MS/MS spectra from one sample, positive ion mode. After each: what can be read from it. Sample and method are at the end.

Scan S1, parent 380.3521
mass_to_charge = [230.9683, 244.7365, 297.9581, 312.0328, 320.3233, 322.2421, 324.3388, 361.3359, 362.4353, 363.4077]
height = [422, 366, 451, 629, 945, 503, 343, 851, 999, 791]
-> Ion formula probably C22H47NNaO2+. Another ion of the same compound would help confirm this. Much of the strong signal is not assigned to this ion. Eluted at 33.1 min.

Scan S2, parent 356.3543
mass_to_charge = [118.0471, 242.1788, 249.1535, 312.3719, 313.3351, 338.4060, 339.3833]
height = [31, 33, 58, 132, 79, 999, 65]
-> The ion is C22H46NO2+. A better scan would help confirm this. Much of the strong signal is not assigned to this ion. Eluted at 32.9 min.

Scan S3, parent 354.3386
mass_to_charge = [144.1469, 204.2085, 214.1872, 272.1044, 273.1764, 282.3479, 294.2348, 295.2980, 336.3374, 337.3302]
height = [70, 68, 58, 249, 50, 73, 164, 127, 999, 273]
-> Ion formula probably C22H44NO2+. A better scan would help confirm this. Much of the strong signal is not assigned to this ion. Eluted at 32.8 min.

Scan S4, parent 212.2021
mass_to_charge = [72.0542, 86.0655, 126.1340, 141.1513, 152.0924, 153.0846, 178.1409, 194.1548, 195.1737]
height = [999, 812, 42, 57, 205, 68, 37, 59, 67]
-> Ion formula probably C13H26NO+. A better scan would help confirm this. Much of the strong signal is not assigned to this ion. Eluted at 33.0 min.

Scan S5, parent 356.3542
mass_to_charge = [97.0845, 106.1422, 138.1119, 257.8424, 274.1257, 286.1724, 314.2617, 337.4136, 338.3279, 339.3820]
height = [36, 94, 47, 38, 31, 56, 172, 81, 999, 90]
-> The ion is C22H46NO2+. Much of the strong signal is not assigned to this ion. Eluted at 32.8 min.

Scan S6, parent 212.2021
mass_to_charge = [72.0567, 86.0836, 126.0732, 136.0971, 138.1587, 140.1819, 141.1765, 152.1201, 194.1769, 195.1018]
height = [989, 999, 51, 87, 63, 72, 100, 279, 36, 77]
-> Ion formula probably C13H26NO+. Eluted at 32.8 min.

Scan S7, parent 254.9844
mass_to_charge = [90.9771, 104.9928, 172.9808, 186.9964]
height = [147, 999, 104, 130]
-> Reads as salt cluster ion (C5H7O6Na4+). Eluted at 33.0 min.

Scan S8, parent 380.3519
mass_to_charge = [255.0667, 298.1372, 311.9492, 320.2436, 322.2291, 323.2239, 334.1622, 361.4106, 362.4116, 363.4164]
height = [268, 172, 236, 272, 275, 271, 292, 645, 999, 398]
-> Ion formula probably C22H47NNaO2+. Another ion of the same compound would help confirm this. Much of the strong signal is not assigned to this ion. Eluted at 32.7 min.

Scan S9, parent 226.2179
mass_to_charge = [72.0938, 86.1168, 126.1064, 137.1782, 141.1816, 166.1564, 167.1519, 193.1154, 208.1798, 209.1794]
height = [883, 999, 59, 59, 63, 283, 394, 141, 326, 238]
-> Ion formula probably C14H28NO+. A better scan would help confirm this. Much of the strong signal is not assigned to this ion. Eluted at 33.0 min.

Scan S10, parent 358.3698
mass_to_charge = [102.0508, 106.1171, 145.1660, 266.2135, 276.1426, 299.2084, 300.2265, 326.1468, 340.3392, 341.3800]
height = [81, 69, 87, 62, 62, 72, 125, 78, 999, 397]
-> Ion formula probably C22H48NO2+. Eluted at 32.8 min.

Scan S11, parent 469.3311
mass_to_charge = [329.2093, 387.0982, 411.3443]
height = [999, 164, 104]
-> Ion formula probably C28H46NaO4+. A better scan would help confirm this. Eluted at 32.9 min.

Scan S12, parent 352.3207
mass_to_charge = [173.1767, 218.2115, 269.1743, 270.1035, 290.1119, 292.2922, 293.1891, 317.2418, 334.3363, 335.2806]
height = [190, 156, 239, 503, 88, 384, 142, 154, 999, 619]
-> Ion formula probably C20H43NNaO2+. Another ion of the same compound would help confirm this. Much of the strong signal is not assigned to this ion. Eluted at 33.1 min.

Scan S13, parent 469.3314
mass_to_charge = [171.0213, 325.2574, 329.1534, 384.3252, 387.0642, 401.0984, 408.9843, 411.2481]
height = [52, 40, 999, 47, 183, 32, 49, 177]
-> Ion formula probably C28H46NaO4+. A better scan would help confirm this. Much of the strong signal is not assigned to this ion. Eluted at 33.0 min.

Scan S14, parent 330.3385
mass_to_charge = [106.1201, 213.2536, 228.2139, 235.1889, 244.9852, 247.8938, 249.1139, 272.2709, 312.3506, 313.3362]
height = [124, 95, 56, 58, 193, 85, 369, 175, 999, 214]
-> Ion formula probably C20H44NO2+. Much of the strong signal is not assigned to this ion. Eluted at 32.8 min.

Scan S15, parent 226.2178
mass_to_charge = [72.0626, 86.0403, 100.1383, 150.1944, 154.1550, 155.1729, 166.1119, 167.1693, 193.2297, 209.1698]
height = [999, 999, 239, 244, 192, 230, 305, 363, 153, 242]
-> Ion formula probably C14H28NO+. A better scan would help confirm this. Much of the strong signal is not assigned to this ion. Eluted at 32.8 min.

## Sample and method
Species: Homo sapiens
Mass spectrometer: LTQ Orbitrap Velos
Sample metadata: material: cells; treatment: viral protein NSP9 plasmid; strain: HEK293T; time: 48 h
Title: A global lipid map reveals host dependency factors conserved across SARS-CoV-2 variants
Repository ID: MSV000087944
